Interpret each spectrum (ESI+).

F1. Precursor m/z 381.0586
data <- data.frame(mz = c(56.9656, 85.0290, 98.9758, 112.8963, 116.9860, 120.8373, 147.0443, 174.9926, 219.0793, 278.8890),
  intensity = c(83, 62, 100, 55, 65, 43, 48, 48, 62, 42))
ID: Reads as inorganic or metal-containing ion. CE 27.5.

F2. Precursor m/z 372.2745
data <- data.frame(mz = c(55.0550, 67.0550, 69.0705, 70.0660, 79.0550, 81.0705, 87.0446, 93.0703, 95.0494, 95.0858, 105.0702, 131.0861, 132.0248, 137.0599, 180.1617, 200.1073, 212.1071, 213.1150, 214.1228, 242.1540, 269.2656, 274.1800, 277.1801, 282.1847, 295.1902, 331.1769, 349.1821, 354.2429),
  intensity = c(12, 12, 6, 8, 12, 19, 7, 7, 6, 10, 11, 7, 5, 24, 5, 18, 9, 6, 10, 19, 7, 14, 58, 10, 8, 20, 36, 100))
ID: Composition C20H38NO5+; not identified further. CE 27.5.

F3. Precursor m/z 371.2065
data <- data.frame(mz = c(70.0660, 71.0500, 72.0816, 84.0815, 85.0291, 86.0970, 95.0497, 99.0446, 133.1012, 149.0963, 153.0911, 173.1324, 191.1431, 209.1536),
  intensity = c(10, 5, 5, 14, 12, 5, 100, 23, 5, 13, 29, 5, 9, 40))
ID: Losses from the precursor: C6H10O5 to 209.1536. Fragments with one fitting formula: 149.0963 C10H13O+, 99.0446 C5H7O2+, 95.0497 C6H7O+, 85.0291 C4H5O2+, 84.0815 C5H10N+. No formula scored well. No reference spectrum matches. CE 27.5.

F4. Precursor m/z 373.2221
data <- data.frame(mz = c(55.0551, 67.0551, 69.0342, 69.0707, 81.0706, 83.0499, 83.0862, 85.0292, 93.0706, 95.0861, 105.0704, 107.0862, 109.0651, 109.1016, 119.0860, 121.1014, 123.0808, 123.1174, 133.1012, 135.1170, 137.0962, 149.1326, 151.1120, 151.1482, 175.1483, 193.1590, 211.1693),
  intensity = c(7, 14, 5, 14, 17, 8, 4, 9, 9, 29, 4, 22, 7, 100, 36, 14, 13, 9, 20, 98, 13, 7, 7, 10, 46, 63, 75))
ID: Ion C19H33O7+, likely [M+H]+ of C19H32O7; structure open. Class: Fatty Acyls. CE 27.5.
Chance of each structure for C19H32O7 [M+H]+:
12% CC1=CC(=O)CC(C)(C)C1CCC(C)OC1OC(CO)C(O)C(O)C1O
88% not listed
Peak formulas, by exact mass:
m/z 55.0551 C4H7+
m/z 67.0551 C5H7+
m/z 69.0342 C4H5O+
m/z 69.0707 C5H9+
m/z 81.0706 C6H9+
m/z 83.0499 C5H7O+
m/z 83.0862 C6H11+
m/z 85.0292 C4H5O2+
m/z 93.0706 C7H9+
m/z 95.0861 C7H11+
m/z 105.0704 C8H9+
m/z 107.0862 C8H11+
m/z 109.0651 C7H9O+
m/z 109.1016 C8H13+
m/z 119.0860 C9H11+
m/z 121.1014 C9H13+
m/z 123.0808 C8H11O+
m/z 123.1174 C9H15+
m/z 133.1012 C10H13+
m/z 135.1170 C10H15+
m/z 137.0962 C9H13O+
m/z 149.1326 C11H17+
m/z 151.1120 C10H15O+
m/z 151.1482 C11H19+
m/z 175.1483 C13H19+
m/z 193.1590 C13H21O+
m/z 211.1693 C13H23O2+

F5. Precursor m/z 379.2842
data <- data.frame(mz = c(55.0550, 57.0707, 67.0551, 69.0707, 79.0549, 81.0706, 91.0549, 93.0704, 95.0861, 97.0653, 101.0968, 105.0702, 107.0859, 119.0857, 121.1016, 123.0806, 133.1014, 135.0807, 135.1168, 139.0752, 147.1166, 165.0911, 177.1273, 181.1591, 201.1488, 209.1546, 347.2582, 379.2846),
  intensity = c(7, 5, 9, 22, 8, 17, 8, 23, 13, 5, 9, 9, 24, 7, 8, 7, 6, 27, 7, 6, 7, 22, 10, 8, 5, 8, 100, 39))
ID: Ion C23H39O4+, likely [M+H]+ of C23H38O4; structure open. CE 27.5.
Peak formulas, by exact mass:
m/z 55.0550 C4H7+
m/z 57.0707 C4H9+
m/z 67.0551 C5H7+
m/z 69.0707 C5H9+
m/z 79.0549 C6H7+
m/z 81.0706 C6H9+
m/z 91.0549 C7H7+
m/z 93.0704 C7H9+
m/z 95.0861 C7H11+
m/z 97.0653 C6H9O+
m/z 101.0968 C6H13O+
m/z 105.0702 C8H9+
m/z 107.0859 C8H11+
m/z 119.0857 C9H11+
m/z 121.1016 C9H13+
m/z 123.0806 C8H11O+
m/z 133.1014 C10H13+
m/z 135.0807 C9H11O+
m/z 135.1168 C10H15+
m/z 139.0752 C8H11O2+
m/z 147.1166 C11H15+
m/z 165.0911 C10H13O2+
m/z 177.1273 C12H17O+
m/z 181.1591 C12H21O+
m/z 201.1488 C11H21O3+
m/z 209.1546 C13H21O2+
m/z 347.2582 C22H35O3+ loss of CH4O
m/z 379.2846 C23H39O4+ precursor

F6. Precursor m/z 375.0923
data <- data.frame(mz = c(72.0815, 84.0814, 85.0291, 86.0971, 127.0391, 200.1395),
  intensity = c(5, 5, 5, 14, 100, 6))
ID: Fragments with one fitting formula: 127.0391 C6H7O3+, 86.0971 C5H12N+, 72.0815 C4H10N+. No formula scored well. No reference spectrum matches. CE 27.5.

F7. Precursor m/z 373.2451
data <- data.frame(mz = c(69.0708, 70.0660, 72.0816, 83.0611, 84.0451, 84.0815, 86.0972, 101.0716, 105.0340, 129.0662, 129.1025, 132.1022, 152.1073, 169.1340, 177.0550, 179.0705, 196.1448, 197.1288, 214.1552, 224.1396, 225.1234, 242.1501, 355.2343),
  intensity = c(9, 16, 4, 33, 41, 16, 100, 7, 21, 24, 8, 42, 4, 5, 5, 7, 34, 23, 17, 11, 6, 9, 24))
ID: Tentatively Gln-Leu-Ile, CCC(C)C(NC(=O)C(CC(C)C)NC(=O)C(N)CCC(N)=O)C(=O)O or a related isomer (C17H32N4O5, [M+H]+). CE 27.5.
Chance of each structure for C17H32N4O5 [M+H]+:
8% Gln-Ile-Leu, CCC(C)C(NC(=O)C(N)CCC(N)=O)C(=O)NC(CC(C)C)C(=O)O
5% Gln-Leu-Ile, CCC(C)C(NC(=O)C(CC(C)C)NC(=O)C(N)CCC(N)=O)C(=O)O
5% Gln-Leu-Leu, CC(C)CC(NC(=O)C(CC(C)C)NC(=O)C(N)CCC(N)=O)C(=O)O
82% not listed
Peak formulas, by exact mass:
m/z 69.0708 C5H9+
m/z 70.0660 C4H8N+
m/z 72.0816 C4H10N+
m/z 83.0611 C4H7N2+
m/z 84.0451 C4H6NO+
m/z 84.0815 C5H10N+
m/z 86.0972 C5H12N+
m/z 101.0716 C4H9N2O+
m/z 105.0340 C7H5O+
m/z 129.0662 C5H9N2O2+
m/z 129.1025 C6H13N2O+
m/z 132.1022 C6H14NO2+
m/z 152.1073 C9H14NO+
m/z 169.1340 C9H17N2O+
m/z 177.0550 C10H9O3+
m/z 179.0705 C10H11O3+
m/z 196.1448 C10H18N3O+
m/z 197.1288 C10H17N2O2+
m/z 214.1552 C10H20N3O2+
m/z 224.1396 C11H18N3O2+
m/z 225.1234 C11H17N2O3+
m/z 242.1501 C11H20N3O3+
m/z 355.2343 C17H31N4O4+ loss of H2O

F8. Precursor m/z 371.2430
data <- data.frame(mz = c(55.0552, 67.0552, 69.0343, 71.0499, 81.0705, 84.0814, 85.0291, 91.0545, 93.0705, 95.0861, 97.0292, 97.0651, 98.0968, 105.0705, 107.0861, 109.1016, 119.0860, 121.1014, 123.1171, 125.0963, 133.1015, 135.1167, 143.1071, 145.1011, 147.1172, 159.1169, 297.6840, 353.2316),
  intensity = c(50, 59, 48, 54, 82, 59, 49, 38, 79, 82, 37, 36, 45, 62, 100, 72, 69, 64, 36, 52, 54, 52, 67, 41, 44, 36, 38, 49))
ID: Fragments with one fitting formula: 159.1169 C12H15+, 147.1172 C11H15+, 143.1071 C8H15O2+, 133.1015 C10H13+, 125.0963 C8H13O+, 123.1171 C9H15+, 121.1014 C9H13+, 119.0860 C9H11+, 109.1016 C8H13+, 107.0861 C8H11+, 105.0705 C8H9+, 98.0968 C6H12N+, 97.0651 C6H9O+, 97.0292 C5H5O2+, 95.0861 C7H11+, 93.0705 C7H9+, 91.0545 C7H7+, 85.0291 C4H5O2+, 84.0814 C5H10N+, 81.0705 C6H9+, 71.0499 C4H7O+. Possible markers: 91.0545 (benzyl or tropylium), 84.0814 (lysine or pipecolate immonium). No formula scored well. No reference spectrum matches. CE 27.5.

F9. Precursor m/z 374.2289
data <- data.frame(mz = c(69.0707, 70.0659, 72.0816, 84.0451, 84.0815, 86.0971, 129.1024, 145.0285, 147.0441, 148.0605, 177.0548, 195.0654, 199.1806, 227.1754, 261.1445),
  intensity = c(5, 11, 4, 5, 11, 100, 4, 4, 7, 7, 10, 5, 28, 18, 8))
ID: Tentatively Ile-Ile-Glu, CCC(C)C(N)C(=O)NC(C(=O)NC(CCC(=O)O)C(=O)O)C(C)CC or a related isomer (C17H31N3O6, [M+H]+). CE 27.5.
Chance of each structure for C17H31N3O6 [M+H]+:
16% Ile-Ile-Glu, CCC(C)C(N)C(=O)NC(C(=O)NC(CCC(=O)O)C(=O)O)C(C)CC
10% Leu-Leu-Glu, CC(C)CC(N)C(=O)NC(CC(C)C)C(=O)NC(CCC(=O)O)C(=O)O
7% Ile-Leu-Glu, CCC(C)C(N)C(=O)NC(CC(C)C)C(=O)NC(CCC(=O)O)C(=O)O
5% Leu-Ile-Glu, CCC(C)C(NC(=O)C(N)CC(C)C)C(=O)NC(CCC(=O)O)C(=O)O
62% not listed
Peak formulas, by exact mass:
m/z 69.0707 C5H9+
m/z 70.0659 C4H8N+
m/z 72.0816 C4H10N+
m/z 84.0451 C4H6NO+
m/z 84.0815 C5H10N+
m/z 86.0971 C5H12N+
m/z 129.1024 C6H13N2O+
m/z 145.0285 C9H5O2+
m/z 147.0441 C9H7O2+
m/z 148.0605 C5H10NO4+
m/z 177.0548 C10H9O3+
m/z 195.0654 C10H11O4+
m/z 199.1806 C11H23N2O+
m/z 227.1754 C12H23N2O2+
m/z 261.1445 C11H21N2O5+

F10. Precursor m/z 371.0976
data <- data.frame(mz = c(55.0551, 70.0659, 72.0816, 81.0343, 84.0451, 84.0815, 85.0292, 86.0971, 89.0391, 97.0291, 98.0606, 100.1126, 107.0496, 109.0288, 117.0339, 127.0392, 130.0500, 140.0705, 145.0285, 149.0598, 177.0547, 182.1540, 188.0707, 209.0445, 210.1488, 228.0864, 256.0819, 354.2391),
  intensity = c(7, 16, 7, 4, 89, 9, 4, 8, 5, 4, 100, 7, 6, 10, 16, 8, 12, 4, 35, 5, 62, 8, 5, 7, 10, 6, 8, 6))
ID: Fragments with one fitting formula: 130.0500 C5H8NO3+, 127.0392 C6H7O3+, 109.0288 C6H5O2+, 107.0496 C7H7O+, 100.1126 C6H14N+, 98.0606 C5H8NO+, 89.0391 C7H5+, 86.0971 C5H12N+, 84.0815 C5H10N+, 84.0451 C4H6NO+. Possible markers: 84.0451 (glutamate or glutamine fragment). Candidate ion formulas, none certain: C13H21N2NaO7P+, score 0.44. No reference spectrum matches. CE 27.5.

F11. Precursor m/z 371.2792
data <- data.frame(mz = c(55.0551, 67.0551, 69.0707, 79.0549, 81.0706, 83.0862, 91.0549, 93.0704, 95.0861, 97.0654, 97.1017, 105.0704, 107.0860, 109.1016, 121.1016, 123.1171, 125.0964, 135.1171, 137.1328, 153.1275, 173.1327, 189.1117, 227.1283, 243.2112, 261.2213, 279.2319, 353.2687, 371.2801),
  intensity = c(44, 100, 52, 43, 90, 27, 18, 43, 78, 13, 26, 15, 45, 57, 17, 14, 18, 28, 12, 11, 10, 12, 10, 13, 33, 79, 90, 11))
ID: Ion C21H39O5+, likely [M+H]+ of C21H38O5; structure open. CE 27.5.
Peak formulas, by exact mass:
m/z 55.0551 C4H7+
m/z 67.0551 C5H7+
m/z 69.0707 C5H9+
m/z 79.0549 C6H7+
m/z 81.0706 C6H9+
m/z 83.0862 C6H11+
m/z 91.0549 C7H7+
m/z 93.0704 C7H9+
m/z 95.0861 C7H11+
m/z 97.0654 C6H9O+
m/z 97.1017 C7H13+
m/z 105.0704 C8H9+
m/z 107.0860 C8H11+
m/z 109.1016 C8H13+
m/z 121.1016 C9H13+
m/z 123.1171 C9H15+
m/z 125.0964 C8H13O+
m/z 135.1171 C10H15+
m/z 137.1328 C10H17+
m/z 153.1275 C10H17O+
m/z 173.1327 C13H17+
m/z 227.1283 C12H19O4+
m/z 243.2112 C18H27+
m/z 261.2213 C18H29O+
m/z 279.2319 C18H31O2+ loss of C3H8O3
m/z 353.2687 C21H37O4+ loss of H2O
m/z 371.2801 C21H39O5+ precursor

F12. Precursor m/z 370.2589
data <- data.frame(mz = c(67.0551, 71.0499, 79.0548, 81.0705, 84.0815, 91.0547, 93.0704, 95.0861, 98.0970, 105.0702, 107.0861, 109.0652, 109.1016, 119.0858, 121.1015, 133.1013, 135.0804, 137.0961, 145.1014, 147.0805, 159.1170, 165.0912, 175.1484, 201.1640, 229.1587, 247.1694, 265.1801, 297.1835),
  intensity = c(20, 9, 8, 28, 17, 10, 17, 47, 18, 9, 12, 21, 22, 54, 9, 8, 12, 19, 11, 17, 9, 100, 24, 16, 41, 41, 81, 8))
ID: Ion C20H36NO5+, likely [M+NH4]+ of C20H32O5; structure open. CE 27.5.
Peak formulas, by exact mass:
m/z 67.0551 C5H7+
m/z 71.0499 C4H7O+
m/z 79.0548 C6H7+
m/z 81.0705 C6H9+
m/z 91.0547 C7H7+
m/z 93.0704 C7H9+
m/z 95.0861 C7H11+
m/z 105.0702 C8H9+
m/z 107.0861 C8H11+
m/z 109.0652 C7H9O+
m/z 109.1016 C8H13+
m/z 119.0858 C9H11+
m/z 121.1015 C9H13+
m/z 133.1013 C10H13+
m/z 135.0804 C9H11O+
m/z 137.0961 C9H13O+
m/z 145.1014 C11H13+
m/z 147.0805 C10H11O+
m/z 159.1170 C12H15+
m/z 165.0912 C10H13O2+
m/z 175.1484 C13H19+
m/z 201.1640 C15H21+
m/z 265.1801 C16H25O3+

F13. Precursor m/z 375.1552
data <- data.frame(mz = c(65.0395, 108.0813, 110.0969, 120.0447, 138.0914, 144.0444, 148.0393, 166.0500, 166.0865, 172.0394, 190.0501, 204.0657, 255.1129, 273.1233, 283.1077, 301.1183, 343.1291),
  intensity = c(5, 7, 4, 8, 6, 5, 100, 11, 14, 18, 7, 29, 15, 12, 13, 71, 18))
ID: Ion C19H23N2O6+, likely [M+H]+ of C19H22N2O6; structure open. CE 27.5.
Peak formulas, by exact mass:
m/z 65.0395 C5H5+
m/z 108.0813 C7H10N+
m/z 110.0969 C7H12N+
m/z 120.0447 C7H6NO+
m/z 138.0914 C8H12NO+
m/z 144.0444 C9H6NO+
m/z 148.0393 C8H6NO2+
m/z 166.0500 C8H8NO3+
m/z 166.0865 C9H12NO2+
m/z 172.0394 C10H6NO2+
m/z 190.0501 C10H8NO3+
m/z 204.0657 C11H10NO3+
m/z 255.1129 C15H15N2O2+
m/z 273.1233 C15H17N2O3+
m/z 283.1077 C16H15N2O3+ loss of C3H8O3
m/z 301.1183 C16H17N2O4+ loss of C3H6O2
m/z 343.1291 C18H19N2O5+ loss of CH4O

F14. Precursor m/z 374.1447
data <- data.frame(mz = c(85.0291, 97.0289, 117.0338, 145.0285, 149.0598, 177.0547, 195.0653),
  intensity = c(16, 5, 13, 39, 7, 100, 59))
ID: Tentatively COc1cc(C=CC(=O)O)ccc1OC1OC(CO)C(O)C(O)C1O or a related isomer (C16H20O9, [M+NH4]+). Class: Organooxygen compounds. CE 27.5.
Chance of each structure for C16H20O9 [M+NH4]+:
61% COc1cc(C=CC(=O)O)ccc1OC1OC(CO)C(O)C(O)C1O
12% Feruloyl Hexoside, COc1cc(C=CC(=O)OC2OC(CO)C(O)C(O)C2O)ccc1O
27% not listed
Peak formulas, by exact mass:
m/z 85.0291 C4H5O2+
m/z 97.0289 C5H5O2+
m/z 117.0338 C8H5O+
m/z 145.0285 C9H5O2+
m/z 149.0598 C9H9O2+
m/z 177.0547 C10H9O3+
m/z 195.0653 C10H11O4+

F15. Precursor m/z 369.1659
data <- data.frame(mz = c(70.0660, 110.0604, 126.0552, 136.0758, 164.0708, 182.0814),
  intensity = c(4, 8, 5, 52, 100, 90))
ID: Candidate ion formulas, none certain: C17H25N2O7+, score 0.79. Assuming C17H25N2O7+: fragments: 182.0814 C9H12NO3+, 164.0708 C9H10NO2+, 136.0758 C8H10NO+, 126.0552 C6H8NO2+, 110.0604 C6H8NO+, 70.0660 C4H8N+. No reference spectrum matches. CE 27.5.

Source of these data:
Species named by the depositors: Sedum alfredii
Mass spectrometer: Q Exactive
Data set: Reference metabolome of Sedum alfredii, several tissues, redundant spectra removed
